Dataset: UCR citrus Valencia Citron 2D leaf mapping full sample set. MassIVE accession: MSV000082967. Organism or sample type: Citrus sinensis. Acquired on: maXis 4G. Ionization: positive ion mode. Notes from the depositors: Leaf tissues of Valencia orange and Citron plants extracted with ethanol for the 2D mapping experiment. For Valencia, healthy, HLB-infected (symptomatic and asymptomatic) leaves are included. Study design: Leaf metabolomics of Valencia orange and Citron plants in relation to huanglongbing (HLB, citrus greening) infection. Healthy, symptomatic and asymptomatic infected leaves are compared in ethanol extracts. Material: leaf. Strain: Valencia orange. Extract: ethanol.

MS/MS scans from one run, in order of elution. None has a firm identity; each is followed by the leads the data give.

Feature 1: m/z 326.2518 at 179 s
productMz = 99.078 relInt = 65, productMz = 115.073 relInt = 348, productMz = 117.090 relInt = 999 annotation = C6H13O2+, productMz = 119.013 relInt = 56, productMz = 149.103 relInt = 62, productMz = 175.132 relInt = 435 annotation = C9H19O3+ (loss of C6H17NO3), productMz = 176.133 relInt = 58, productMz = 182.090 relInt = 56, productMz = 193.141 relInt = 171, productMz = 205.124 relInt = 73, productMz = 219.083 relInt = 62, productMz = 281.024 relInt = 50, productMz = 289.194 relInt = 67, productMz = 289.233 relInt = 69, productMz = 309.187 relInt = 52, productMz = 309.227 relInt = 960 annotation = C15H33O6+ (loss of NH3), productMz = 310.232 relInt = 239, productMz = 318.089 relInt = 52
ID: Tentatively PPG (5), CC(O)COC(C)COC(C)COC(C)COC(C)CO or a related isomer (C15H32O6, [M+NH4]+). Class: Organooxygen compounds. This scan alone may not settle the call. Confidence 0.52.
Structure candidates for C15H32O6 [M+NH4]+, most likely first: PPG (5), CC(O)COC(C)COC(C)COC(C)COC(C)CO 0.30; OCCCOCCCOCCCOCCCOCCCO 0.20; CC(O)COCC(C)OCC(C)OCC(C)OCC(C)O (in silico) 0.05; CC(O)COC(C)COCC(C)OCC(C)OCC(C)O 0.04; CC(O)COCC(C)OC(C)COCC(C)OC(C)CO 0.03; other 0.38

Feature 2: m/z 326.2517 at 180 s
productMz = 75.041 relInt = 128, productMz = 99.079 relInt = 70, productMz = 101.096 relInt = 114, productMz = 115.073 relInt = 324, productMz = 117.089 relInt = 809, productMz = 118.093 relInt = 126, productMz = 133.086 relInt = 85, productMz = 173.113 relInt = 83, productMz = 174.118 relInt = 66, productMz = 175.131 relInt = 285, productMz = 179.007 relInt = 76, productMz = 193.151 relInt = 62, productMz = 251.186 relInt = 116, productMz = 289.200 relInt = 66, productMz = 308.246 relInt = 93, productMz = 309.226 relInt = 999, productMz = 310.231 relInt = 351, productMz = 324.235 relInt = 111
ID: Ion formula C15H36NO6+; adduct and structure open. This scan alone may not settle the call. Much of the strong signal is not assigned to this ion.

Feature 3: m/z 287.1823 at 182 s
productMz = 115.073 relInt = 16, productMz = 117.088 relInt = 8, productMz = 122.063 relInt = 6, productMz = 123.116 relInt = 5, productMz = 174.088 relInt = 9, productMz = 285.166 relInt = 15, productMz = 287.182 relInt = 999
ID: Ion formula C13H28NaO5+; adduct and structure open. Another ion of the same compound would help confirm this.

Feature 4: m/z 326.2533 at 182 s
productMz = 75.044 relInt = 99 annotation = C3H7O2+, productMz = 95.084 relInt = 69 annotation = C7H11+, productMz = 115.074 relInt = 445, productMz = 117.089 relInt = 999 annotation = C6H13O2+, productMz = 118.095 relInt = 141, productMz = 133.023 relInt = 69, productMz = 159.998 relInt = 72, productMz = 165.093 relInt = 69, productMz = 174.078 relInt = 80, productMz = 175.132 relInt = 341 annotation = C9H19O3+ (loss of C6H17NO3), productMz = 205.091 relInt = 75, productMz = 243.016 relInt = 77, productMz = 265.074 relInt = 75, productMz = 274.098 relInt = 101, productMz = 274.917 relInt = 91, productMz = 289.209 relInt = 242, productMz = 309.227 relInt = 957 annotation = C15H33O6+ (loss of NH3), productMz = 310.231 relInt = 216
ID: Tentatively PPG (5), CC(O)COC(C)COC(C)COC(C)COC(C)CO or a related isomer (C15H32O6, [M+NH4]+). This scan alone may not settle the call. Confidence 0.53.
Structure candidates for C15H32O6 [M+NH4]+, most likely first: PPG (5), CC(O)COC(C)COC(C)COC(C)COC(C)CO 0.30; OCCCOCCCOCCCOCCCOCCCO 0.20; CC(O)COCC(C)OCC(C)OCC(C)OCC(C)O (in silico) 0.05; CC(O)COC(C)COCC(C)OCC(C)OCC(C)O 0.04; CC(O)COCC(C)OC(C)COCC(C)OC(C)CO 0.03; other 0.38

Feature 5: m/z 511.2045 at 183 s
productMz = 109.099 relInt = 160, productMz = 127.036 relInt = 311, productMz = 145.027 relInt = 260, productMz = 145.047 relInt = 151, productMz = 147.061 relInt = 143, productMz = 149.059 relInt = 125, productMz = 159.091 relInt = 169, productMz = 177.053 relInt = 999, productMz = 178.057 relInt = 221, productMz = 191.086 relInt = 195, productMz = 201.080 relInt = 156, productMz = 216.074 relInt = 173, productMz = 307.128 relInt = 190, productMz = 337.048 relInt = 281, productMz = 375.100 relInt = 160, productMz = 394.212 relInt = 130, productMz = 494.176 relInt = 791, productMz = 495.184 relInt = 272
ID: Precursor loses NH3 to 494.176.

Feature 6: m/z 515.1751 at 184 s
productMz = 85.027 relInt = 480 annotation = C4H5O2+, productMz = 99.043 relInt = 171 annotation = C5H7O2+, productMz = 103.038 relInt = 205 annotation = C4H7O3+, productMz = 109.101 relInt = 168 annotation = C8H13+, productMz = 127.036 relInt = 964, productMz = 145.049 relInt = 183 annotation = C6H9O4+, productMz = 177.051 relInt = 319, productMz = 229.069 relInt = 417 annotation = C10H13O6+, productMz = 231.048 relInt = 297 annotation = C9H11O7+, productMz = 253.072 relInt = 196, productMz = 273.057 relInt = 322 annotation = C11H13O8+, productMz = 291.071 relInt = 914 annotation = C11H15O9+, productMz = 335.100 relInt = 237, productMz = 337.049 relInt = 452, productMz = 357.079 relInt = 240 annotation = C15H17O10+ (loss of C8H14O3), productMz = 375.090 relInt = 636 annotation = C15H19O11+ (loss of C8H12O2), productMz = 393.103 relInt = 626 annotation = C15H21O12+ (loss of C8H10O), productMz = 513.099 relInt = 999
ID: Ion C23H31O13+, likely [M+H]+ of C23H30O13; structure open. Confidence 0.74.

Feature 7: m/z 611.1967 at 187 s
productMz = 121.098 relInt = 151, productMz = 138.043 relInt = 125, productMz = 153.011 relInt = 168, productMz = 154.015 relInt = 172, productMz = 177.054 relInt = 215 annotation = C10H9O3+, productMz = 179.141 relInt = 202 annotation = C12H19O+, productMz = 195.134 relInt = 121, productMz = 201.005 relInt = 155, productMz = 207.063 relInt = 650 annotation = C11H11O4+, productMz = 267.098 relInt = 207, productMz = 286.045 relInt = 250, productMz = 301.070 relInt = 168 annotation = C16H13O6+, productMz = 303.083 relInt = 999 annotation = C16H15O6+, productMz = 304.086 relInt = 125, productMz = 413.119 relInt = 146 annotation = C22H21O8+ (loss of C6H14O7), productMz = 456.116 relInt = 142, productMz = 465.135 relInt = 624 annotation = C22H25O11+ (loss of C6H10O4), productMz = 521.119 relInt = 134
ID: Tentatively Hesperidin, COc1ccc(C2CC(=O)c3c(O)cc(OC4OC(COC5OC(C)C(O)C(O)C5O)C(O)C(O)C4O)cc3O2)cc1O or a related isomer (C28H34O15, [M+H]+). Confidence 0.58.

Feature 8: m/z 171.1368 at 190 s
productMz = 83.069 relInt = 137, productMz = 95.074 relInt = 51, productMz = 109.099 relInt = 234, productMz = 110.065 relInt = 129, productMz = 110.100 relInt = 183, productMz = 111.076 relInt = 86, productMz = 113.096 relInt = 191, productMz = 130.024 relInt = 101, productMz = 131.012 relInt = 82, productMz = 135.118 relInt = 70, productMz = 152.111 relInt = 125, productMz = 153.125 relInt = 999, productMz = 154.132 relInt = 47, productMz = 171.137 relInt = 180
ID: Ion formula C10H19O2+; adduct and structure open. This scan alone may not settle the call.

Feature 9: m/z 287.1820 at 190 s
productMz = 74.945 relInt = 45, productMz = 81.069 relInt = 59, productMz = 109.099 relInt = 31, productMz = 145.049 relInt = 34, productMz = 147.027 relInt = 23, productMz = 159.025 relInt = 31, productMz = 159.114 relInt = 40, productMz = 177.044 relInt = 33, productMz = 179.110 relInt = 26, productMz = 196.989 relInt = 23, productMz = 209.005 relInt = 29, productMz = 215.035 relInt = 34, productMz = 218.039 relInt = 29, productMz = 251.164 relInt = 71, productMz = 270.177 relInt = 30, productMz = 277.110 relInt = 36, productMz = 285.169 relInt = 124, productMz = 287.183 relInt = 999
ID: Best ion formula, uncertain: C13H28NaO5+. Another ion of the same compound would help confirm this.

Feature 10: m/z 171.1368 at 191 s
productMz = 79.056 relInt = 111, productMz = 81.067 relInt = 93, productMz = 85.063 relInt = 129 annotation = C5H9O+ (loss of C5H10O), productMz = 93.068 relInt = 142 annotation = C7H9+ (loss of C3H10O2), productMz = 95.085 relInt = 204 annotation = C7H11+ (loss of C3H8O2), productMz = 107.081 relInt = 89, productMz = 108.971 relInt = 75, productMz = 109.101 relInt = 759 annotation = C8H13+ (loss of C2H6O2), productMz = 109.140 relInt = 89, productMz = 116.050 relInt = 80, productMz = 135.124 relInt = 89, productMz = 139.013 relInt = 133, productMz = 150.011 relInt = 115, productMz = 153.127 relInt = 999 annotation = C10H17O+ (loss of H2O), productMz = 154.125 relInt = 155, productMz = 171.136 relInt = 346 annotation = precursor
ID: Tentatively delta-Decalactone, CCCCCC1CCCC(=O)O1 or a related isomer (C10H18O2, [M+H]+). This scan alone may not settle the call. Confidence 0.50.
Structure candidates for C10H18O2 [M+H]+, most likely first: delta-Decalactone, CCCCCC1CCCC(=O)O1 0.35; gamma-Decalactone, CCCCCCC1CCC(=O)O1 0.05; other 0.60

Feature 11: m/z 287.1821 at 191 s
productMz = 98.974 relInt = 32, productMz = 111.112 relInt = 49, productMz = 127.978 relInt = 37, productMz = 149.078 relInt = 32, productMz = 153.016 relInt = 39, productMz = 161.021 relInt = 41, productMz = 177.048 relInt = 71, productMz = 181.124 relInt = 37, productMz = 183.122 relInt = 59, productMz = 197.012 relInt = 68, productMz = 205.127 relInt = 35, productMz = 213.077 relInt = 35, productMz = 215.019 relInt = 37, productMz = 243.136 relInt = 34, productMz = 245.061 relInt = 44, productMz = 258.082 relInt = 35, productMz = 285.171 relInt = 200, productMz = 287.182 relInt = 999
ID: Best ion formula, uncertain: C13H28NaO5+. Another ion of the same compound would help confirm this.

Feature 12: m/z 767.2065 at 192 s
productMz = 85.027 relInt = 79 annotation = C4H5O2+, productMz = 103.036 relInt = 86, productMz = 127.039 relInt = 278 annotation = C6H7O3+, productMz = 145.027 relInt = 60 annotation = C9H5O2+, productMz = 145.047 relInt = 203, productMz = 163.061 relInt = 62 annotation = C6H11O5+, productMz = 173.061 relInt = 64, productMz = 187.059 relInt = 96 annotation = C8H11O5+, productMz = 201.050 relInt = 64, productMz = 253.063 relInt = 103, productMz = 271.073 relInt = 130 annotation = C19H11O2+, productMz = 302.046 relInt = 86, productMz = 307.106 relInt = 83, productMz = 317.066 relInt = 999 annotation = C16H13O7+, productMz = 318.072 relInt = 109, productMz = 379.092 relInt = 85, productMz = 430.105 relInt = 60, productMz = 767.202 relInt = 68 annotation = precursor
ID: Ion C34H39O20+, likely [M+H]+ of C34H38O20; structure open. This scan alone may not settle the call. Confidence 0.75.

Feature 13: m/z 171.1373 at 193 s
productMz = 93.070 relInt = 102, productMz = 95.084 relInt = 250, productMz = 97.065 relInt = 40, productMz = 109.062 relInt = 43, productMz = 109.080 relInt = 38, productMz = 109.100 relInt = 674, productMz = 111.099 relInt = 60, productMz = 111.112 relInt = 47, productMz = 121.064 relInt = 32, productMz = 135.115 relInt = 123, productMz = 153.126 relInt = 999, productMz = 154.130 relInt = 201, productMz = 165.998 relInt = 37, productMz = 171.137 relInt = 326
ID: Ion formula C10H19O2+; adduct and structure open. This scan alone may not settle the call.

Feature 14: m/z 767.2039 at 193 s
productMz = 85.025 relInt = 60, productMz = 109.025 relInt = 115, productMz = 127.039 relInt = 258 annotation = C6H7O3+, productMz = 145.047 relInt = 172, productMz = 147.046 relInt = 47, productMz = 155.086 relInt = 47 annotation = C12H11+, productMz = 177.052 relInt = 42, productMz = 205.068 relInt = 55, productMz = 271.081 relInt = 142 annotation = C12H15O7+, productMz = 289.092 relInt = 98 annotation = C12H17O8+, productMz = 290.087 relInt = 52, productMz = 307.100 relInt = 109 annotation = C12H19O9+, productMz = 317.065 relInt = 999 annotation = C16H13O7+, productMz = 318.066 relInt = 182, productMz = 331.094 relInt = 54 annotation = C21H15O4+, productMz = 347.743 relInt = 48, productMz = 764.195 relInt = 50, productMz = 765.369 relInt = 44
ID: Ion C34H39O20+, likely [M+H]+ of C34H38O20; structure open. Confidence 0.81.

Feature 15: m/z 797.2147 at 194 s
productMz = 127.038 relInt = 275 annotation = C6H7O3+, productMz = 145.026 relInt = 96, productMz = 145.050 relInt = 217 annotation = C6H9O4+, productMz = 148.054 relInt = 74, productMz = 163.063 relInt = 88, productMz = 177.061 relInt = 107, productMz = 187.059 relInt = 133 annotation = C8H11O5+, productMz = 271.082 relInt = 123 annotation = C12H15O7+, productMz = 289.084 relInt = 138 annotation = C19H13O3+, productMz = 301.036 relInt = 83 annotation = C15H9O7+, productMz = 332.052 relInt = 413, productMz = 333.058 relInt = 96, productMz = 347.076 relInt = 999 annotation = C17H15O8+, productMz = 348.077 relInt = 184, productMz = 349.087 relInt = 116 annotation = C24H13O3+, productMz = 433.138 relInt = 133, productMz = 451.141 relInt = 112, productMz = 475.159 relInt = 138 annotation = C24H27O10+
ID: Best ion formula, uncertain: C35H41O21+. Confidence 0.68.

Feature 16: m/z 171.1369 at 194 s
productMz = 81.069 relInt = 45 annotation = C6H9+ (loss of C4H10O2), productMz = 83.047 relInt = 37, productMz = 95.084 relInt = 235, productMz = 101.061 relInt = 41 annotation = C5H9O2+ (loss of C5H10), productMz = 107.102 relInt = 63, productMz = 109.098 relInt = 501, productMz = 110.104 relInt = 104, productMz = 111.086 relInt = 27, productMz = 111.114 relInt = 97, productMz = 113.096 relInt = 40, productMz = 125.093 relInt = 26, productMz = 135.122 relInt = 94, productMz = 139.037 relInt = 45, productMz = 153.128 relInt = 999 annotation = C10H17O+ (loss of H2O), productMz = 154.128 relInt = 26, productMz = 169.061 relInt = 52, productMz = 171.135 relInt = 175
ID: Ion C10H19O2+, likely [M+H]+ of C10H18O2; structure open. This scan alone may not settle the call. Confidence 0.84.
Structure candidates for C10H18O2 [M+H]+, most likely first: 4-methyl-6-(2-methylpropyl)oxan-2-one, CC(C)CC1CC(C)CC(=O)O1 0.06; delta-Decalactone, CCCCCC1CCCC(=O)O1 0.06; 6-butyl-4-methyloxan-2-one, CCCCC1CC(C)CC(=O)O1 0.03; other 0.85

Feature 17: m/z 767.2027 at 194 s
productMz = 81.033 relInt = 171 annotation = C5H5O+, productMz = 85.028 relInt = 168 annotation = C4H5O2+, productMz = 99.042 relInt = 104, productMz = 103.037 relInt = 254, productMz = 127.038 relInt = 383 annotation = C6H7O3+, productMz = 145.049 relInt = 365 annotation = C6H9O4+, productMz = 177.058 relInt = 143, productMz = 178.057 relInt = 95, productMz = 181.120 relInt = 134, productMz = 229.049 relInt = 164 annotation = C13H9O4+, productMz = 271.078 relInt = 309 annotation = C12H15O7+, productMz = 285.042 relInt = 118, productMz = 302.033 relInt = 150, productMz = 317.063 relInt = 999 annotation = C16H13O7+, productMz = 317.108 relInt = 111 annotation = C10H21O11+, productMz = 318.068 relInt = 314, productMz = 433.132 relInt = 157 annotation = C18H25O12+, productMz = 461.136 relInt = 99
ID: Best ion formula, uncertain: C34H39O20+. Confidence 0.83.

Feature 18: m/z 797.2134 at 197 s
productMz = 117.072 relInt = 64, productMz = 121.064 relInt = 102 annotation = C8H9O+, productMz = 127.017 relInt = 68, productMz = 127.037 relInt = 400, productMz = 145.050 relInt = 160 annotation = C6H9O4+, productMz = 146.051 relInt = 74, productMz = 151.039 relInt = 104 annotation = C8H7O3+, productMz = 163.036 relInt = 70, productMz = 175.062 relInt = 84, productMz = 222.069 relInt = 78, productMz = 227.084 relInt = 66 annotation = C18H11+, productMz = 271.012 relInt = 62, productMz = 271.078 relInt = 226 annotation = C12H15O7+, productMz = 289.090 relInt = 88 annotation = C12H17O8+, productMz = 304.063 relInt = 62, productMz = 332.058 relInt = 106, productMz = 347.074 relInt = 999 annotation = C17H15O8+, productMz = 348.077 relInt = 226
ID: Best ion formula, uncertain: C35H41O21+. Confidence 0.82.

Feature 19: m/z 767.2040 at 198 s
productMz = 97.028 relInt = 42 annotation = C5H5O2+, productMz = 103.038 relInt = 150 annotation = C4H7O3+, productMz = 109.027 relInt = 75, productMz = 127.037 relInt = 384, productMz = 128.042 relInt = 41, productMz = 145.048 relInt = 152 annotation = C6H9O4+, productMz = 163.060 relInt = 82 annotation = C6H11O5+, productMz = 187.062 relInt = 48, productMz = 205.070 relInt = 44 annotation = C8H13O6+, productMz = 271.080 relInt = 113 annotation = C12H15O7+, productMz = 272.090 relInt = 56, productMz = 289.089 relInt = 79 annotation = C12H17O8+, productMz = 302.042 relInt = 160, productMz = 307.096 relInt = 64 annotation = C19H15O4+, productMz = 317.065 relInt = 999 annotation = C16H13O7+, productMz = 318.061 relInt = 181, productMz = 319.068 relInt = 85, productMz = 433.138 relInt = 47
ID: Ion C34H39O20+, likely [M+H]+ of C34H38O20; structure open. Confidence 0.83.
Structure candidates for C34H38O20 [M+H]+, most likely first: COc1cc(-c2oc3cc(O)cc(O)c3c(=O)c2OC2OC(COC(=O)CC(C)(O)CC(=O)O)C(O)C(O)C2OC2OC(C)C(=O)C(O)C2O)ccc1O (in silico) 0.11; other 0.89

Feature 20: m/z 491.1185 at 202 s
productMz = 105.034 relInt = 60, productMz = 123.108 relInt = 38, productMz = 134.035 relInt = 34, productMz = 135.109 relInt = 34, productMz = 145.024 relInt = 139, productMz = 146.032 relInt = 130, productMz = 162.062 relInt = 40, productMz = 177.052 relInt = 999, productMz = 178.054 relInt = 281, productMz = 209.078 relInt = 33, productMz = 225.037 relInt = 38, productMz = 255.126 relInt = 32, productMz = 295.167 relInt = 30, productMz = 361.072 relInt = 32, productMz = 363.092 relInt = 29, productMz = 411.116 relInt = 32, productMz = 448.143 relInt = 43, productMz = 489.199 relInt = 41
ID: Best ion formula, uncertain: C23H23O12+. This scan alone may not settle the call. Much of the strong signal is not assigned to this ion.

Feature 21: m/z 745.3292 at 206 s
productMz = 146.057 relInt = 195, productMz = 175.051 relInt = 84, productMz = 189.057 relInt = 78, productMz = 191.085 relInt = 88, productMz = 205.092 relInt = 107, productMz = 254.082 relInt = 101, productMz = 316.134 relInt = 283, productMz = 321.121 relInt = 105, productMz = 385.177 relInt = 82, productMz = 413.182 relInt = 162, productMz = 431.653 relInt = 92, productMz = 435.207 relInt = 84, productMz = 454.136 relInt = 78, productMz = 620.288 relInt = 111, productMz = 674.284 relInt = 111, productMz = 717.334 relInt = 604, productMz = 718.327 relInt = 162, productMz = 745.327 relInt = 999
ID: Precursor loses CO to 717.334. Formula candidates: C42H53N2O6S2+ (score 0.09, explains 96%).

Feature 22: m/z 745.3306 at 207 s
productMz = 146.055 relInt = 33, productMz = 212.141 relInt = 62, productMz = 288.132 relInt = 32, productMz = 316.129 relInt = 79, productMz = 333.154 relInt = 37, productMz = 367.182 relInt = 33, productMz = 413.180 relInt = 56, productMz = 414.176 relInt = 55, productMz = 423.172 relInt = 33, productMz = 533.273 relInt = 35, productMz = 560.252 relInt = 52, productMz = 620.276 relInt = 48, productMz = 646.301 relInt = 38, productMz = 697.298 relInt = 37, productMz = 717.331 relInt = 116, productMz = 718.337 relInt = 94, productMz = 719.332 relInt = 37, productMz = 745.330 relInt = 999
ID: Precursor loses CO to 717.331.

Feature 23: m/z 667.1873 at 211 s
productMz = 89.058 relInt = 39, productMz = 99.043 relInt = 54 annotation = C5H7O2+, productMz = 145.045 relInt = 47, productMz = 170.921 relInt = 42, productMz = 272.067 relInt = 182, productMz = 300.064 relInt = 132, productMz = 300.104 relInt = 47, productMz = 309.171 relInt = 49 annotation = C17H25O5+, productMz = 328.059 relInt = 71, productMz = 331.037 relInt = 44, productMz = 346.065 relInt = 53, productMz = 347.072 relInt = 71, productMz = 361.089 relInt = 999 annotation = C18H17O8+, productMz = 362.089 relInt = 119, productMz = 424.155 relInt = 42, productMz = 603.200 relInt = 54, productMz = 621.360 relInt = 44, productMz = 667.189 relInt = 40 annotation = precursor
ID: Ion C30H35O17+, likely [M+H]+ of C30H34O17; structure open. Confidence 0.72.
Structure candidates for C30H34O17 [M+H]+, most likely first: COc1cc(-c2cc(=O)c3c(O)c(OC)c(OC(=O)CC(C)(O)CC(=O)O)c(OC)c3o2)ccc1OC1OC(CO)C(O)C(O)C1O 0.08; Sudachiin C, COc1cc(-c2cc(=O)c3c(O)c(OC)c(OC4OC(COC(=O)CC(C)(O)COC=O)C(O)C(O)C4O)c(OC)c3o2)ccc1O 0.07; Sudachiin B, COc1cc(-c2cc(=O)c3c(O)c(OC)c(O)c(OC)c3o2)ccc1OC1OC(COC(=O)CC(C)(O)COC=O)C(O)C(O)C1O 0.06; other 0.79

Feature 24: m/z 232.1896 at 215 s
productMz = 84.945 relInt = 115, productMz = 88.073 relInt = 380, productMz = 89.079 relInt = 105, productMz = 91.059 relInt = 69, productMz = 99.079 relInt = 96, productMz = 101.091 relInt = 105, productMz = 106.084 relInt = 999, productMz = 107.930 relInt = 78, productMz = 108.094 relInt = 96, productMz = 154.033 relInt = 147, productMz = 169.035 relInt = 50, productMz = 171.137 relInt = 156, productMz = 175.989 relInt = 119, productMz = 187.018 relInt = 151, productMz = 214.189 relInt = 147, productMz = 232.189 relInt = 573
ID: Best ion formula, uncertain: C12H26NO3+. Much of the strong signal is not assigned to this ion.

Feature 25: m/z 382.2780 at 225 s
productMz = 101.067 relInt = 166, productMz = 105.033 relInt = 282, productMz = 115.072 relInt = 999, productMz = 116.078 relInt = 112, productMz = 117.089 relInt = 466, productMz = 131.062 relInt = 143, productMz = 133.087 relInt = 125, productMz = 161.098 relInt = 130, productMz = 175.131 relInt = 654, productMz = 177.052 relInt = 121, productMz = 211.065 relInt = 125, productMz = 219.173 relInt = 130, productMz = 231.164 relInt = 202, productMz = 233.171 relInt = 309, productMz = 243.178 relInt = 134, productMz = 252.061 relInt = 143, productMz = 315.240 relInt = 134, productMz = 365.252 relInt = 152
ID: Precursor loses NH3 to 365.252.
